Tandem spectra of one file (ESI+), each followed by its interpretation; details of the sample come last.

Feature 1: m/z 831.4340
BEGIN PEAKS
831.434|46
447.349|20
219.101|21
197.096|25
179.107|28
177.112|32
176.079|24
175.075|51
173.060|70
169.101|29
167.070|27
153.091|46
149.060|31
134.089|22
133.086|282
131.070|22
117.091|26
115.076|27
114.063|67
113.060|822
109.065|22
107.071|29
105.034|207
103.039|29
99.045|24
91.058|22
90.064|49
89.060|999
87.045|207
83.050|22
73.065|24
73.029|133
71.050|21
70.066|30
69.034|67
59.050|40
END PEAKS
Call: Fragments with one fitting formula: 89.060 C4H9O2+, 87.045 C4H7O2+, 73.029 C3H5O2+. No confident formula. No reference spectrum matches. Observed at 700 s.

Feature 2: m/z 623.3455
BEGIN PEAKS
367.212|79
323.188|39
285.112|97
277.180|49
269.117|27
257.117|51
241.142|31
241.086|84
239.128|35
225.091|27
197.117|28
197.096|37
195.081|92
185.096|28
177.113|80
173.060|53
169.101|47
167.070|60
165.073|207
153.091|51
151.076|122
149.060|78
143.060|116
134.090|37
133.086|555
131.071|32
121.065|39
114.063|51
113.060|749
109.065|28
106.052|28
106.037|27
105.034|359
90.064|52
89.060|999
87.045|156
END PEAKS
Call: Fragments with one fitting formula: 89.060 C4H9O2+, 87.045 C4H7O2+. No confident formula. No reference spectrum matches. Observed at 701 s.

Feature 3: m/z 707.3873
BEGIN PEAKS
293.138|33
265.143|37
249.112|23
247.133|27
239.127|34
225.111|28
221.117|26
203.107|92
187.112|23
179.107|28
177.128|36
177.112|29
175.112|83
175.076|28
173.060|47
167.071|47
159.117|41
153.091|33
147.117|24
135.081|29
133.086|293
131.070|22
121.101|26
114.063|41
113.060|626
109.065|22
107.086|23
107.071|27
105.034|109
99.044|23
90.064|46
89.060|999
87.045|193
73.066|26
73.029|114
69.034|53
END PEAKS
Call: Fragments with one fitting formula: 89.060 C4H9O2+, 87.045 C4H7O2+, 73.029 C3H5O2+. Formula candidates: C34H59O15+ (94% of fragment height). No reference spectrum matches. Observed at 702 s.

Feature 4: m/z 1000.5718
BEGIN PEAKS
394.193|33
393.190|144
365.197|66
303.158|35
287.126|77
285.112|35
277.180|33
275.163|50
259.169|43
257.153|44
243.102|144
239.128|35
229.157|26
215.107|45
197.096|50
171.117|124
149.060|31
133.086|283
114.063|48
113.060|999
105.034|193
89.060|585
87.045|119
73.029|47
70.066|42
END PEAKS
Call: Fragments with one fitting formula: 89.060 C4H9O2+, 87.045 C4H7O2+. No confident formula. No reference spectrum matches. Observed at 703 s.

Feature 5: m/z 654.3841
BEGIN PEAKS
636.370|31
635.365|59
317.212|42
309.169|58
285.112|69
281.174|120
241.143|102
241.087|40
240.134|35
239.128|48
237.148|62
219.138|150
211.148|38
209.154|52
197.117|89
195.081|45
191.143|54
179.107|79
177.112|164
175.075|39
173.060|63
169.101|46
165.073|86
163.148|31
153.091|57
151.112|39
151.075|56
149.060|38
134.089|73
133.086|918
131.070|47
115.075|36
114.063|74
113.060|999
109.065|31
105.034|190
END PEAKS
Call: Formula candidates: C34H56NO11+ (88% of fragment height). Assuming C34H56NO11+: fragments: 317.212 C20H29O3+, 309.169 C17H25O5+, 285.112 C17H17O4+, 281.174 C16H25O4+, 241.143 C13H21O4+, 241.087 C15H13O3+, 239.128 C13H19O4+, 237.148 C14H21O3+, 219.138 C14H19O2+, 209.154 C13H21O2+, 197.117 C11H17O3+, 195.081 C14H11O+, 191.143 C13H19O+, 179.107 C11H15O2+, 177.112 C8H17O4+, 169.101 C13H13+, 153.091 C9H13O2+, 151.075 C9H11O2+, 131.070 C6H11O3+, 113.060 C6H9O2+, 105.034 C7H5O+. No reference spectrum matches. Observed at 703 s.

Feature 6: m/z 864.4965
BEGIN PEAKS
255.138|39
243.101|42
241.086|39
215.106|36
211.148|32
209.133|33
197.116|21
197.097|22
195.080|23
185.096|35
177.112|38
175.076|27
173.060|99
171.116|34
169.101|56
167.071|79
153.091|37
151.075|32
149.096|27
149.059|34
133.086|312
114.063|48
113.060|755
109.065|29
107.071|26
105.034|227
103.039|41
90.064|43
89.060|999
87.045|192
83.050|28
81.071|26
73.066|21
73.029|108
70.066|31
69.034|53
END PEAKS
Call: Fragments with one fitting formula: 89.060 C4H9O2+, 87.045 C4H7O2+, 73.029 C3H5O2+. No confident formula. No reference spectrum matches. Observed at 703 s.

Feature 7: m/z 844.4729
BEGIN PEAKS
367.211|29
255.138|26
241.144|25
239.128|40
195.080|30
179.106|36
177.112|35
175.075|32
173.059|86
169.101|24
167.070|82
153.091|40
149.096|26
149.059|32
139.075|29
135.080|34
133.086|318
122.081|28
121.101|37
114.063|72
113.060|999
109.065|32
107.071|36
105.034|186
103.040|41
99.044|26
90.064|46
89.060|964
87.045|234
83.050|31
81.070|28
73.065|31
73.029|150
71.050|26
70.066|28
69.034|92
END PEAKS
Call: Fragments with one fitting formula: 89.060 C4H9O2+, 87.045 C4H7O2+, 73.029 C3H5O2+. No confident formula. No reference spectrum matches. Observed at 704 s.

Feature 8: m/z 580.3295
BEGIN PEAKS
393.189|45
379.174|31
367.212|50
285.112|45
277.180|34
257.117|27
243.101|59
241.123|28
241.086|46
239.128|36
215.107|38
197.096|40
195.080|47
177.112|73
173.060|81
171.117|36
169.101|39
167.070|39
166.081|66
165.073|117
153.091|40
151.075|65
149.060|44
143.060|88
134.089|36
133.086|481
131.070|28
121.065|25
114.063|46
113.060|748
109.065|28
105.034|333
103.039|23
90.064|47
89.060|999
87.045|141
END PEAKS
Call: Fragments with one fitting formula: 89.060 C4H9O2+, 87.045 C4H7O2+. Formula candidates: C31H50NO7S+ (94% of fragment height). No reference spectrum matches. Observed at 706 s.

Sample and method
Source: Theonella swinhoei
MS platform: Q Exactive
Strain: yellow chemotype
Data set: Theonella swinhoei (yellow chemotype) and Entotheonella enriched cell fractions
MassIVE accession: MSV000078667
